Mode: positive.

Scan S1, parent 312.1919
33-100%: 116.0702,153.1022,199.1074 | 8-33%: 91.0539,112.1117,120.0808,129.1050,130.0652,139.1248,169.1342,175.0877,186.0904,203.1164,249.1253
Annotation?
[M+H]+ of C15H25N3O4; a weak lead is Val-pro-pro, CC(C)C(N)C(=O)N1CCCC1C(=O)N1CCCC1C(=O)O or something close to it. This scan alone may not settle the call. Estimated probability 0.50. tR 1.9 min.
Possible structures for C15H25N3O4 [M+H]+ (probability): Val-pro-pro, CC(C)C(N)C(=O)N1CCCC1C(=O)N1CCCC1C(=O)O, p=0.50; other, p=0.50

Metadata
Source given for the study: environmental samples
Instrument: maXis
Preparation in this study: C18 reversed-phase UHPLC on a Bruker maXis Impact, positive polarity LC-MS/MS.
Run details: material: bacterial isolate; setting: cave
Project: Cave Bacteria Metabolic Profiling
Keywords: Cave Bacteria
